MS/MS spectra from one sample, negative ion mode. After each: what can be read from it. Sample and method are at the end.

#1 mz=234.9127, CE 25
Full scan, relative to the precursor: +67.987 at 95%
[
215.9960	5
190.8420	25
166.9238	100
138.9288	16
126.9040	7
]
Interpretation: Likely inorganic or metal-containing ion. RT = 1430 s

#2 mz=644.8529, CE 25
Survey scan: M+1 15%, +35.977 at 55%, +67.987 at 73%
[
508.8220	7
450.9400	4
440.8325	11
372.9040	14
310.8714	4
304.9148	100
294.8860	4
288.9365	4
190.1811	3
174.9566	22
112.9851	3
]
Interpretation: Likely inorganic or metal-containing ion. RT = 1440 s

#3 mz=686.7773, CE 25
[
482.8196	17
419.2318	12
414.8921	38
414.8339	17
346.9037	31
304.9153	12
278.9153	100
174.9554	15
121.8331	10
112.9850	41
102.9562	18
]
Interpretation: Likely inorganic or metal-containing ion. The spectrum may be mixed. RT = 1373 s

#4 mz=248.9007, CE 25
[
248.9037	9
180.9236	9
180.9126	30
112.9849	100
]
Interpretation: Likely inorganic or metal-containing ion. The spectrum may be mixed. RT = 1440 s

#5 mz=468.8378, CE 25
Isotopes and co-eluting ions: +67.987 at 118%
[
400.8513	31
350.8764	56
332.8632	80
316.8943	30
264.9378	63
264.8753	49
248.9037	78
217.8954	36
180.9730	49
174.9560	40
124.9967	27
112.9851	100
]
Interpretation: Likely inorganic or metal-containing ion. RT = 1368 s

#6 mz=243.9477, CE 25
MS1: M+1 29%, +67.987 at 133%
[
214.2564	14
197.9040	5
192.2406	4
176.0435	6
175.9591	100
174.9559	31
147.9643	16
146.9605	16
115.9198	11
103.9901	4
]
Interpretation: Likely inorganic or metal-containing ion. RT = 1411 s

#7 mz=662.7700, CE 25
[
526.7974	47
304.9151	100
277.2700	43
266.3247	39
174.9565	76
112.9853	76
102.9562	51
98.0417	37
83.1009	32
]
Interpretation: Likely inorganic or metal-containing ion. RT = 1418 s

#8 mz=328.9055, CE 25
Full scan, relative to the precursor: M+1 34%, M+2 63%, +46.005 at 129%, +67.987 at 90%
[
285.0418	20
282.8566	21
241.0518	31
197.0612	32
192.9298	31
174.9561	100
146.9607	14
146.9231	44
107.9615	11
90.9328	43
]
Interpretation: Likely inorganic or metal-containing ion. RT = 1410 s

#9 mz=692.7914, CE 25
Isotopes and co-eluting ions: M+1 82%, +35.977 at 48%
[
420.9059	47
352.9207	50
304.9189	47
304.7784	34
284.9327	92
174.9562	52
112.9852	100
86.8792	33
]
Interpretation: Likely inorganic or metal-containing ion. RT = 1395 s

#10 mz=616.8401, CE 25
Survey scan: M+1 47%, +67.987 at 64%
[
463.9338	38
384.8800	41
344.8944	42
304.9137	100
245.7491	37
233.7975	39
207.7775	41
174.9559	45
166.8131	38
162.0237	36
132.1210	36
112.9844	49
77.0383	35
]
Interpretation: Likely inorganic or metal-containing ion. RT = 1432 s

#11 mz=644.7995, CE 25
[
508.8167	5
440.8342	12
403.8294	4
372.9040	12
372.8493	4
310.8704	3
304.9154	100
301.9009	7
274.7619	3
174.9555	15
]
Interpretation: Likely inorganic or metal-containing ion. The spectrum may be mixed. RT = 1425 s

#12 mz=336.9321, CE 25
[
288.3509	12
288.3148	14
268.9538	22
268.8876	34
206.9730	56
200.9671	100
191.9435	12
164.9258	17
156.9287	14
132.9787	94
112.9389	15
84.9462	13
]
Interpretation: Likely inorganic or metal-containing ion. RT = 1400 s

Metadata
Species: Homo sapiens
MS platform: ABI Sciex 6600 TripleTOF
Strain: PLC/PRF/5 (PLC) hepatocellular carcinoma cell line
Material: Cultured cells
Genotype: circLARP2 knockout
Sample: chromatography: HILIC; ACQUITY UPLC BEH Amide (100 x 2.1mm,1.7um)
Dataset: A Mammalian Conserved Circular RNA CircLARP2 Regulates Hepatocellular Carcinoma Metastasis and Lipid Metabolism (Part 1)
